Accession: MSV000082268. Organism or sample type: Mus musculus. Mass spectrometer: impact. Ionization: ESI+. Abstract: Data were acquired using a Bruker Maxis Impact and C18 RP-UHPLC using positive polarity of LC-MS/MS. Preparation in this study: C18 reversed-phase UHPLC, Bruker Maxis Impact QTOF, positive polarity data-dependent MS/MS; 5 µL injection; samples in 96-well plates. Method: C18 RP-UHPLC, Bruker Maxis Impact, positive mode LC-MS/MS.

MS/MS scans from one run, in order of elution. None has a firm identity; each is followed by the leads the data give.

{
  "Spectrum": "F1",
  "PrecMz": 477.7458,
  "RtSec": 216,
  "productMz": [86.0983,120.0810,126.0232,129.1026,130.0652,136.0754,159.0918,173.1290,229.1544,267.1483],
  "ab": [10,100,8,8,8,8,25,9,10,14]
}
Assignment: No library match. No confident formula. Low-mass fragments fit 173.1290 C8H17N2O2+, 159.0918 C10H11N2+, 130.0652 C9H8N+. Possible markers: 159.0918 (tryptophan immonium).

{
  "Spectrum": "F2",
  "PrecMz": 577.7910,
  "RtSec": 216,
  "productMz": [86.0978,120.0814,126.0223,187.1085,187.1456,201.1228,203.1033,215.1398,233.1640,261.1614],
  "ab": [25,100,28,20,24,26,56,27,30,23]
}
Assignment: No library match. No confident formula.

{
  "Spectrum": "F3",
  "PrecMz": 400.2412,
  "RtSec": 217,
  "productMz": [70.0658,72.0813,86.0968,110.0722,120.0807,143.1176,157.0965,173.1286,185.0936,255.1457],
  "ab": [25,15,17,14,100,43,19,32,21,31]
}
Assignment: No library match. No confident formula. Low-mass fragments fit 86.0968 C5H12N+, 72.0813 C4H10N+, 70.0658 C4H8N+. Possible markers: 86.0968 (leucine or isoleucine immonium), 70.0658 (proline immonium).

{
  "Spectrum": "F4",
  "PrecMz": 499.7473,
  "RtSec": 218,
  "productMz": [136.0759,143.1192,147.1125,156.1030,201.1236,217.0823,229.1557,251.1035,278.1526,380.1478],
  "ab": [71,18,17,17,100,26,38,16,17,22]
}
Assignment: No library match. No confident formula. Low-mass fragments fit 156.1030 C8H14NO2+, 147.1125 C6H15N2O2+.

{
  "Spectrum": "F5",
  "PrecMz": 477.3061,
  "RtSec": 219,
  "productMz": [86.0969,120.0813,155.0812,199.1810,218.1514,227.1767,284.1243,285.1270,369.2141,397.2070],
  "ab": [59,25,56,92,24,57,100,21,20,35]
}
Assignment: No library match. Candidate ion formulas, none certain: C25H41N4O5+ (69% of fragment height). Low-mass fragments fit 86.0969 C5H12N+. Possible markers: 86.0969 (leucine or isoleucine immonium).

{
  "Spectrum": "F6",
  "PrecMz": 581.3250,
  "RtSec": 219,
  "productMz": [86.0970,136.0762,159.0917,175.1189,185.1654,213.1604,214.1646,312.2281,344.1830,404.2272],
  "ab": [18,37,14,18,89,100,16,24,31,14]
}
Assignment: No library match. No confident formula. Low-mass fragments fit 159.0917 C10H11N2+, 136.0762 C8H10NO+, 86.0970 C5H12N+. Possible markers: 136.0762 (tyrosine immonium), 86.0970 (leucine or isoleucine immonium).

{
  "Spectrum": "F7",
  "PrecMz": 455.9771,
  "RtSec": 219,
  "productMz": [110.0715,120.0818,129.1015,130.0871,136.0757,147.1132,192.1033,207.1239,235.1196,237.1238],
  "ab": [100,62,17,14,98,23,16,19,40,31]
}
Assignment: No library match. No confident formula. Low-mass fragments fit 147.1132 C6H15N2O2+, 130.0871 C6H12NO2+, 110.0715 C5H8N3+. Possible markers: 110.0715 (histidine immonium).

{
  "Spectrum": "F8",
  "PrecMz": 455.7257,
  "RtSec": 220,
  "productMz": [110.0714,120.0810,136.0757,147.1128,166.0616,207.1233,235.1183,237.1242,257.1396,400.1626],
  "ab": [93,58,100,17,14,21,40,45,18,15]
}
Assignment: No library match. No confident formula. Low-mass fragments fit 147.1128 C6H15N2O2+, 110.0714 C5H8N3+. Possible markers: 110.0714 (histidine immonium).

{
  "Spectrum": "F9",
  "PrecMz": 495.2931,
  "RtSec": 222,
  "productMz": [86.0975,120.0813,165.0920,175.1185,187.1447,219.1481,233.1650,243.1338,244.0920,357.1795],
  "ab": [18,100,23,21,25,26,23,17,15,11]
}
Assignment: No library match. No confident formula. Low-mass fragments fit 165.0920 C10H13O2+.

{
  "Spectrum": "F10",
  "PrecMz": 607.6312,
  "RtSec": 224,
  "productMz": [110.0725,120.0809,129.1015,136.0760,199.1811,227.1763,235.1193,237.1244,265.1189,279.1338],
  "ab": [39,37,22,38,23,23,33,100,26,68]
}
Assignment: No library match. No confident formula. Low-mass fragments fit 136.0760 C8H10NO+. Possible markers: 136.0760 (tyrosine immonium).

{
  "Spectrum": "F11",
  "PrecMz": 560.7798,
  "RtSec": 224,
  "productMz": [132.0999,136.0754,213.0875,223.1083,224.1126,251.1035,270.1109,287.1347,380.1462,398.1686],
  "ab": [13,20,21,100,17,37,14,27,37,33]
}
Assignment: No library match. No confident formula.

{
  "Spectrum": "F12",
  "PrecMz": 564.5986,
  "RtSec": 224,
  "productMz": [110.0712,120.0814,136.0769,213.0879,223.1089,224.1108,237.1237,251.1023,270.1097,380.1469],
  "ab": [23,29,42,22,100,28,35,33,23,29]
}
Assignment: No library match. No confident formula. Low-mass fragments fit 110.0712 C5H8N3+. Possible markers: 110.0712 (histidine immonium).

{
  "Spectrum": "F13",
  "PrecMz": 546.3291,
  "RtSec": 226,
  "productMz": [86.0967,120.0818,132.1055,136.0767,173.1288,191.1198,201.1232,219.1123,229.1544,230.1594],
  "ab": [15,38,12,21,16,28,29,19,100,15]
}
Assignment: Assigned ions: 229.1544 C11H21N2O3+, 201.1232 C9H17N2O3+, 173.1288 C8H17N2O2+, 136.0767 C8H10NO+. Likely formula C28H43N5O6 ([M+H]+, ion C28H44N5O6+). Class: Polypeptides. Estimated probability 0.83.

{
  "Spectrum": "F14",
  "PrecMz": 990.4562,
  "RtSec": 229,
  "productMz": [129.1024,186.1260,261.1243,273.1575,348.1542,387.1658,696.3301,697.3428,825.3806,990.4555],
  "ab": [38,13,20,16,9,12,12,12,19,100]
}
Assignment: Fragment formulas: 348.1542 C13H18N9O3+, 261.1243 C14H17N2O3+. Best ion formula, uncertain: C48H64N9O14+. Estimated probability 0.67.

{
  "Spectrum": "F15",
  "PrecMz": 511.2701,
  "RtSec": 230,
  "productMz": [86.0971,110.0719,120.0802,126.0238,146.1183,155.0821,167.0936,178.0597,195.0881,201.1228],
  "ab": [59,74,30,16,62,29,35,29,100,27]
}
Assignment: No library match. No confident formula. Low-mass fragments fit 155.0821 C7H11N2O2+, 146.1183 C7H16NO2+, 86.0971 C5H12N+. Possible markers: 86.0971 (leucine or isoleucine immonium).
